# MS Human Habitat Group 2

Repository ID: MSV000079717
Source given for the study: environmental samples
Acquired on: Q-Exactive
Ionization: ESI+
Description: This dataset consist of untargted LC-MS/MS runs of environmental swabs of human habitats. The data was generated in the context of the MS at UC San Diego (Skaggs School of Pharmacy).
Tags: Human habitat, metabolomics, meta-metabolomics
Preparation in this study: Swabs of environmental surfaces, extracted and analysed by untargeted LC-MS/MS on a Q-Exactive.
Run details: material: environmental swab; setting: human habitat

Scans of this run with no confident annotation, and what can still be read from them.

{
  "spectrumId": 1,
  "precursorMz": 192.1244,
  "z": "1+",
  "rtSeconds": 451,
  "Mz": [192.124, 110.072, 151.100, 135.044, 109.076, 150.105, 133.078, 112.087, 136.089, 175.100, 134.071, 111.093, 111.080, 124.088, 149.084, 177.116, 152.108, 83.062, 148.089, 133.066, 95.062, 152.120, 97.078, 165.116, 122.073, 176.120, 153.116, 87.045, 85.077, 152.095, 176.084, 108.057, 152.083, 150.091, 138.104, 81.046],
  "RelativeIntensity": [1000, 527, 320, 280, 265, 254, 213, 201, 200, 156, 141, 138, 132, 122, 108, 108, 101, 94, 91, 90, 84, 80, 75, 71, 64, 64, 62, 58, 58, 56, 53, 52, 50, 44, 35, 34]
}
Composition C9H14N5+; not identified further. This scan alone may not settle the call.

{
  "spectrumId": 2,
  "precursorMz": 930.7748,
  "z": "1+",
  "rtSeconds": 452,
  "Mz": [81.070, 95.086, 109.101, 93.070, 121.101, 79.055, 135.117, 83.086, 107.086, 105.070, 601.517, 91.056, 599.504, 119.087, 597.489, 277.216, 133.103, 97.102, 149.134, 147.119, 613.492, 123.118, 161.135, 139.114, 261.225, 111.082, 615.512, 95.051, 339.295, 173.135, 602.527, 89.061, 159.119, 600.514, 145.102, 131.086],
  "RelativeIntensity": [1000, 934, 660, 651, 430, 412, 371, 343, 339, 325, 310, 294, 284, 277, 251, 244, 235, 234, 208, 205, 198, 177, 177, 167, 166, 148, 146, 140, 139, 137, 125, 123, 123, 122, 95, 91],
  "label": ["C6H9+", "C7H11+", "C8H13+", "C7H9+", "C9H13+", "C6H7+", "C10H15+", "C6H11+", "C8H11+", "C8H9+", "", "", "C39H67O4+", "", "C39H65O4+", "C18H29O2+", "", "C7H13+", "", "", "", "", "", "", "", "", "", "", "", "", "C39H70O4+•", "", "", "C39H68O4+•", "C11H13+", "C10H11+"]
}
Ion formula probably C57H104NO8+.

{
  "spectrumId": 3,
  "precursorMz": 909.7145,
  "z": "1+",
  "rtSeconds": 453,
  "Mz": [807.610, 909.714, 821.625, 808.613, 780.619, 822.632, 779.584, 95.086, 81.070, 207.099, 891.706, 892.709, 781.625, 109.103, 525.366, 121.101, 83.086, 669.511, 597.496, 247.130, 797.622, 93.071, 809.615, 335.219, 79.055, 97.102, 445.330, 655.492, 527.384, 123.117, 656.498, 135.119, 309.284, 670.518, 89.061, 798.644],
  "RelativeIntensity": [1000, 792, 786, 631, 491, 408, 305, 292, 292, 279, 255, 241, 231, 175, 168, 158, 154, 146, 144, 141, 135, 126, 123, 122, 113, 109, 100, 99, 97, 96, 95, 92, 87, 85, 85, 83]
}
Losses from the precursor: H2O to 891.706. Low-mass fragments fit 123.117 C9H15+, 121.101 C9H13+, 97.102 C7H13+, 95.086 C7H11+, 83.086 C6H11+, 81.070 C6H9+, 79.055 C6H7+.

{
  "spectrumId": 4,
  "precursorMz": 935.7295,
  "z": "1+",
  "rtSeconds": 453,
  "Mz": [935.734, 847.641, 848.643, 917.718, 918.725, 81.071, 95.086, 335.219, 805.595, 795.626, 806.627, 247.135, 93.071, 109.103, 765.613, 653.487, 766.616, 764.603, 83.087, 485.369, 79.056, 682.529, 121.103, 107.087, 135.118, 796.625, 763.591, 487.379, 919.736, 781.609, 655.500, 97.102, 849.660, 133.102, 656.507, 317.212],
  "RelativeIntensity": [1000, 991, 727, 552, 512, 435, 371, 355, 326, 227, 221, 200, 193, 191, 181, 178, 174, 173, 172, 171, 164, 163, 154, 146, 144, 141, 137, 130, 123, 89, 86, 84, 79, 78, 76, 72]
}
Ion formula probably C57H100NaO8+. Another ion of the same compound would help confirm this.

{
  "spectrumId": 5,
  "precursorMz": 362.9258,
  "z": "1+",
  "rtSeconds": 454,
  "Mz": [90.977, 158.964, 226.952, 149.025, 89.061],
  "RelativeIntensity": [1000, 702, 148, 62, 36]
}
Probably not a sample metabolite as such: salt cluster ion, C5H5O10Na6+. Confidence 0.94.

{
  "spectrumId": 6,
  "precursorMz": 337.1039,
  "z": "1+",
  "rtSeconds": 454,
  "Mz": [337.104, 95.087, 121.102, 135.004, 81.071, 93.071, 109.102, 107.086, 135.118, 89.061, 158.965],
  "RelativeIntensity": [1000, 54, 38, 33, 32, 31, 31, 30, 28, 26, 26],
  "label": ["precursor", "C7H11+", "C9H13+", "", "C6H9+", "C7H9+", "C8H13+", "C8H11+", "C10H15+", "", ""]
}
Ion formula probably C18H18NaO5+. This scan alone may not settle the call. Confidence 0.76.

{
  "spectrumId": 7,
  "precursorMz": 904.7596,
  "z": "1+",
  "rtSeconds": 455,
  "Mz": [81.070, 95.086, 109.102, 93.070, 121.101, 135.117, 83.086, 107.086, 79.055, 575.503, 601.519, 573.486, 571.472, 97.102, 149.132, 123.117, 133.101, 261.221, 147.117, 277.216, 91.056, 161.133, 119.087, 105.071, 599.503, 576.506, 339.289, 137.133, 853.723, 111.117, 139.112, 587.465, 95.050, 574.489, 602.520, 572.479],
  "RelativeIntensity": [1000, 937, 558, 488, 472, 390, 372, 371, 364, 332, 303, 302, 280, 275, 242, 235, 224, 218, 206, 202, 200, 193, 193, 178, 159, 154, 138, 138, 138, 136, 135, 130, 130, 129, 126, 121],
  "label": ["C6H9+", "C7H11+", "C8H13+", "C7H9+", "C9H13+", "C10H15+", "C6H11+", "C8H11+", "C6H7+", "C35H68NaO4+", "C37H70NaO4+", "C35H66NaO4+", "C35H64NaO4+", "C7H13+", "C11H17+", "C9H15+", "C10H13+", "C18H29O+", "C11H15+", "", "", "C12H17+", "", "", "C37H68NaO4+", "", "", "C10H17+", "", "C8H15+", "C9H15O+", "C35H64NaO5+", "C6H7O+", "", "", ""]
}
Ion formula probably C53H103NNaO8+. Another ion of the same compound would help confirm this. Confidence 0.69.

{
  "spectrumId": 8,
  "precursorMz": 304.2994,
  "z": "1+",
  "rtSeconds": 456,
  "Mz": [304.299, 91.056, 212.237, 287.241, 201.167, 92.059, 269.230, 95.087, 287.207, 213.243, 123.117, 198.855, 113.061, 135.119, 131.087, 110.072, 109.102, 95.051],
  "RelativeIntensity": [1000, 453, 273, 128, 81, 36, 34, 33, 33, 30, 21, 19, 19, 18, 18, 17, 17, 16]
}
Composition C21H38N+; not identified further. This scan alone may not settle the call.
